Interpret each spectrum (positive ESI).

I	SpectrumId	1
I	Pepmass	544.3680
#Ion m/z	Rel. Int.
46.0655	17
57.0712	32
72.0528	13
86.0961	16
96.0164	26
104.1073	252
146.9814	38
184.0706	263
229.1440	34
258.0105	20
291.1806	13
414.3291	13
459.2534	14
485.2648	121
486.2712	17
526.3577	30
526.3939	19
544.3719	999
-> Mass differences fit H2O to 526.3577. By mass alone: 104.1073 C5H14NO+, 86.0961 C5H12N+, 46.0655 C2H8N+. No formula scored well. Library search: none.

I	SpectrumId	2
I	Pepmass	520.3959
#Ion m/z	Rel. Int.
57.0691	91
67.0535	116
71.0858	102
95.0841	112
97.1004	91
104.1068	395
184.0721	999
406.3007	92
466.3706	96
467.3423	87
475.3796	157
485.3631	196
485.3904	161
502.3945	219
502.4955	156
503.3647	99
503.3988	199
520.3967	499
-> By mass alone: 104.1068 C5H14NO+, 71.0858 C5H11+. No formula scored well. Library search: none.

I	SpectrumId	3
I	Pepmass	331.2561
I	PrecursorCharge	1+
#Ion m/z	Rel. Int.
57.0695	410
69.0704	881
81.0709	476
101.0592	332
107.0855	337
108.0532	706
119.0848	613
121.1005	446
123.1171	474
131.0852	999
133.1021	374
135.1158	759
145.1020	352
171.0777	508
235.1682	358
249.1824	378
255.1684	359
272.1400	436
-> By mass alone: 131.0852 C10H11+, 123.1171 C9H15+, 107.0855 C8H11+, 101.0592 C5H9O2+, 57.0695 C4H9+. No formula scored well. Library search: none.

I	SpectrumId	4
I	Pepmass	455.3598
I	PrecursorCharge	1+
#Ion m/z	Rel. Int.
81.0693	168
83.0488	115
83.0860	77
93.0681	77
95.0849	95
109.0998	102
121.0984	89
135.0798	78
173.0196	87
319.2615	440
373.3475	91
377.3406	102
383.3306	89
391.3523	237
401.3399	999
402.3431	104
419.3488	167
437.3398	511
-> By mass alone: 135.0798 C9H11O+, 83.0488 C5H7O+. No formula scored well. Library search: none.

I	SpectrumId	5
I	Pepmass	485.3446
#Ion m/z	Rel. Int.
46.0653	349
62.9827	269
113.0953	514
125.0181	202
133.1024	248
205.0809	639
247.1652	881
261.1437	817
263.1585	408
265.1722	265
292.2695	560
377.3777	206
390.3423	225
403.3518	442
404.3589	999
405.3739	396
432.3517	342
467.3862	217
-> By mass alone: 46.0653 C2H8N+. No formula scored well. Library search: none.

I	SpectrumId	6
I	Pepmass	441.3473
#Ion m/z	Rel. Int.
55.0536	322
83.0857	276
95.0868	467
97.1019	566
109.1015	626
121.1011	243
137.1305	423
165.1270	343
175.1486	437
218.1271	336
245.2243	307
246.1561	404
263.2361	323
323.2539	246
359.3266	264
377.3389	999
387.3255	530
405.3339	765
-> By mass alone: 165.1270 C11H17O+, 121.1011 C9H13+, 109.1015 C8H13+, 83.0857 C6H11+. Ranked ion formulas (unconfirmed): C24H51NaO3P+ 0.27. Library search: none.

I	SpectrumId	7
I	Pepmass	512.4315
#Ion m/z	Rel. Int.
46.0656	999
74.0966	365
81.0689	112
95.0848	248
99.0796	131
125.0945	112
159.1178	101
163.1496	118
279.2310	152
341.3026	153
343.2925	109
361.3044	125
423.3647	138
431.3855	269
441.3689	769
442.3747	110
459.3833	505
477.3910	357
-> By mass alone: 74.0966 C4H12N+. No formula scored well. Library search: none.

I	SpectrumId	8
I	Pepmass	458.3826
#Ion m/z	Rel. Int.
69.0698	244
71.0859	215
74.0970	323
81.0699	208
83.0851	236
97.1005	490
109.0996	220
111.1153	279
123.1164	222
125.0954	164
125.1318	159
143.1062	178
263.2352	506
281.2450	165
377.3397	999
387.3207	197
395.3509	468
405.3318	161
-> By mass alone: 143.1062 C8H15O2+, 125.1318 C9H17+, 123.1164 C9H15+, 83.0851 C6H11+, 81.0699 C6H9+, 71.0859 C5H11+, 69.0698 C5H9+. No formula scored well. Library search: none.

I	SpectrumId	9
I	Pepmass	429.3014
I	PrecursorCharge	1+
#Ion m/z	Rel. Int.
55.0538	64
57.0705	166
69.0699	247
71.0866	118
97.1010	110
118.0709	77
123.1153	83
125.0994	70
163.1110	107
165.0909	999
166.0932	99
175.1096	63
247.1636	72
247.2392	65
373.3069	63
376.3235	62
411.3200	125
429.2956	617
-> By mass alone: 165.0909 C10H13O2+, 97.1010 C7H13+, 69.0699 C5H9+, 55.0538 C4H7+. No formula scored well. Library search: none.

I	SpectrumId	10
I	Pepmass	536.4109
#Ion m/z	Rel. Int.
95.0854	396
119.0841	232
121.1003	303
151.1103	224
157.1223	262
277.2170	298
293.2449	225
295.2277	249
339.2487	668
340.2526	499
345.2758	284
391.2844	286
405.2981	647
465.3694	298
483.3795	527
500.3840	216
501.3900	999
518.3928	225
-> By mass alone: 157.1223 C9H17O2+, 95.0854 C7H11+. No formula scored well. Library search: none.

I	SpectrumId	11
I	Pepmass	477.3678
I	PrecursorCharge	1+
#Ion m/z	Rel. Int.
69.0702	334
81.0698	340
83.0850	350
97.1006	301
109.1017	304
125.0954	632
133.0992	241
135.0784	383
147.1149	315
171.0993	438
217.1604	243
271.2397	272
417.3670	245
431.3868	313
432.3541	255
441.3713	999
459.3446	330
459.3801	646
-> By mass alone: 97.1006 C7H13+, 83.0850 C6H11+, 81.0698 C6H9+, 69.0702 C5H9+. No formula scored well. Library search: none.

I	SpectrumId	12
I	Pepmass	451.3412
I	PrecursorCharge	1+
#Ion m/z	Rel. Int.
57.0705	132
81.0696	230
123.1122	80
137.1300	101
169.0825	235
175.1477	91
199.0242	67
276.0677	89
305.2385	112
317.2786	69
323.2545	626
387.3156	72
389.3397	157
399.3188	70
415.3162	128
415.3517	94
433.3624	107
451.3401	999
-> By mass alone: 81.0696 C6H9+. No formula scored well. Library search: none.

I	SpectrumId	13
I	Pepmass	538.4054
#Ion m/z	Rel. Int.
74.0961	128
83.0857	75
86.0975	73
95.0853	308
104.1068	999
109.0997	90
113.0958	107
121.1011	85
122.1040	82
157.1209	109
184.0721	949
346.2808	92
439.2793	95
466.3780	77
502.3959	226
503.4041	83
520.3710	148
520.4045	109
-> By mass alone: 121.1011 C9H13+, 113.0958 C7H13O+, 104.1068 C5H14NO+, 95.0853 C7H11+, 83.0857 C6H11+, 74.0961 C4H12N+. No formula scored well. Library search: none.

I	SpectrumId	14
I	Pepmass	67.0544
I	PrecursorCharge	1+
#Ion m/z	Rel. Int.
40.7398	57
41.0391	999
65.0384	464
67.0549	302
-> Ion formula C5H7+; adduct and structure open.
Peak formulas, by exact mass: 41.0391 = C3H5+ (loss of C2H2) | 67.0549 = precursor

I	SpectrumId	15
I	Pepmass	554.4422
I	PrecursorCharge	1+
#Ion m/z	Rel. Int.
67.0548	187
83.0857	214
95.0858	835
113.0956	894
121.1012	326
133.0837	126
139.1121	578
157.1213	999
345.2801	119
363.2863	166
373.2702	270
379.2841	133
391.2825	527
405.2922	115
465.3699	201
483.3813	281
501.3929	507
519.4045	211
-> Mass differences fit H2O + NH3 to 519.4045. By mass alone: 121.1012 C9H13+, 113.0956 C7H13O+, 95.0858 C7H11+, 83.0857 C6H11+. No formula scored well. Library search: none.

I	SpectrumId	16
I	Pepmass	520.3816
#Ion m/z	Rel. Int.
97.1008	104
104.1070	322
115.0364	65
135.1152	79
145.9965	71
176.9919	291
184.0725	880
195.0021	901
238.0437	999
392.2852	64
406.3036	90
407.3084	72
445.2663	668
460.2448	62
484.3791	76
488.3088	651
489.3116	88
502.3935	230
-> By mass alone: 104.1070 C5H14NO+, 97.1008 C7H13+. No formula scored well. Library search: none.

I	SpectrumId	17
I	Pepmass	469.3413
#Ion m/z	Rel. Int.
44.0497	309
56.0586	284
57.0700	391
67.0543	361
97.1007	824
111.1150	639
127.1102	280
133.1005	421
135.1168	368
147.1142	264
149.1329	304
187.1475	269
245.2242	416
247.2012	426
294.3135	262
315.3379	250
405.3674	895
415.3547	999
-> By mass alone: 135.1168 C10H15+, 133.1005 C10H13+, 97.1007 C7H13+, 67.0543 C5H7+, 57.0700 C4H9+, 44.0497 C2H6N+. No formula scored well. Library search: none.

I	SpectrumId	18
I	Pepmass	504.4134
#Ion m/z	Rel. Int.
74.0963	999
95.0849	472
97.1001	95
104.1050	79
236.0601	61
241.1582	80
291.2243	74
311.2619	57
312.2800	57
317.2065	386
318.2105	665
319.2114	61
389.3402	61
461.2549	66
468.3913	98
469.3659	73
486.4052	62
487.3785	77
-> By mass alone: 95.0849 C7H11+, 74.0963 C4H12N+. No formula scored well. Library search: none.

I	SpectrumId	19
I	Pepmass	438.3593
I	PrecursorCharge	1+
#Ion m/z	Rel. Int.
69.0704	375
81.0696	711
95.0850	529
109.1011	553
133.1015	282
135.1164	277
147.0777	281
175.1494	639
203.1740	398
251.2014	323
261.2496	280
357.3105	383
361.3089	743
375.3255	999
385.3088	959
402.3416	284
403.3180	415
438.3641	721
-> By mass alone: 135.1164 C10H15+, 109.1011 C8H13+, 95.0850 C7H11+, 81.0696 C6H9+. No formula scored well. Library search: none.

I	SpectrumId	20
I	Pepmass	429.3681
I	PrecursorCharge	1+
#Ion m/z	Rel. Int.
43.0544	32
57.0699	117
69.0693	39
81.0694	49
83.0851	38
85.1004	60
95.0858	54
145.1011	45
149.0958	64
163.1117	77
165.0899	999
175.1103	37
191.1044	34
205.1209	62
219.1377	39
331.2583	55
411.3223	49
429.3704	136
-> By mass alone: 163.1117 C11H15O+, 149.0958 C10H13O+, 95.0858 C7H11+, 57.0699 C4H9+. No formula scored well. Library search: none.

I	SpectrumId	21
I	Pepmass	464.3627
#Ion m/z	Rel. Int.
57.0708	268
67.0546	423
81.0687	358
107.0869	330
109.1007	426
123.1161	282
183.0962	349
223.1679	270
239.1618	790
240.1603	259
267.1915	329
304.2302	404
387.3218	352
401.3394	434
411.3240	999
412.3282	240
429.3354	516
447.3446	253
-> By mass alone: 109.1007 C8H13+. No formula scored well. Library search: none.

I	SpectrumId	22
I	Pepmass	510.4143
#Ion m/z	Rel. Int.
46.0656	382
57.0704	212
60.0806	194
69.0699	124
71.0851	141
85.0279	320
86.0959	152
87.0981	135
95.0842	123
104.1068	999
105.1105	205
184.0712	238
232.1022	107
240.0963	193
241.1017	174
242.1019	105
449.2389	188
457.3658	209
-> By mass alone: 104.1068 C5H14NO+, 86.0959 C5H12N+, 85.0279 C4H5O2+, 71.0851 C5H11+, 69.0699 C5H9+, 60.0806 C3H10N+. No formula scored well. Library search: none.

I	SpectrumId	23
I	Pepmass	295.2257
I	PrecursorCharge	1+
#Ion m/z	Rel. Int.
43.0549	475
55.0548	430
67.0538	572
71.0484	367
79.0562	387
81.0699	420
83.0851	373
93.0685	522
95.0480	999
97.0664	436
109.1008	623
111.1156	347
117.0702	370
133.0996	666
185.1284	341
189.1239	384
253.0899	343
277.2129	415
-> By mass alone: 109.1008 C8H13+, 83.0851 C6H11+, 81.0699 C6H9+, 67.0538 C5H7+. No formula scored well. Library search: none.

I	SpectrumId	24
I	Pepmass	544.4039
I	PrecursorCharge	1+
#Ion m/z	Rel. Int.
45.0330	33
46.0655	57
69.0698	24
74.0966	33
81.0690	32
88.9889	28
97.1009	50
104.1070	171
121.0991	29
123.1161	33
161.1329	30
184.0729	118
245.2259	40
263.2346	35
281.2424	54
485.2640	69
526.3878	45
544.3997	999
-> By mass alone: 104.1070 C5H14NO+, 97.1009 C7H13+, 74.0966 C4H12N+, 69.0698 C5H9+, 46.0655 C2H8N+, 45.0330 C2H5O+. No formula scored well. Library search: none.

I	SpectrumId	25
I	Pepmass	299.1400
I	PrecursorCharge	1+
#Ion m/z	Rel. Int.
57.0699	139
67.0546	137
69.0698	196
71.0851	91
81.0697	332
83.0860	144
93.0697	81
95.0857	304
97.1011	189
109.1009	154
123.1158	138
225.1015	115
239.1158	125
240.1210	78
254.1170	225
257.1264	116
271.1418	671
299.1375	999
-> By mass alone: 109.1009 C8H13+, 97.1011 C7H13+, 95.0857 C7H11+, 93.0697 C7H9+, 81.0697 C6H9+, 71.0851 C5H11+, 69.0698 C5H9+, 57.0699 C4H9+. No formula scored well. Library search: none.

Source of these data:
Organism or sample type: Homo sapiens
Instrument: 6545 Q-TOF LC/MS
Study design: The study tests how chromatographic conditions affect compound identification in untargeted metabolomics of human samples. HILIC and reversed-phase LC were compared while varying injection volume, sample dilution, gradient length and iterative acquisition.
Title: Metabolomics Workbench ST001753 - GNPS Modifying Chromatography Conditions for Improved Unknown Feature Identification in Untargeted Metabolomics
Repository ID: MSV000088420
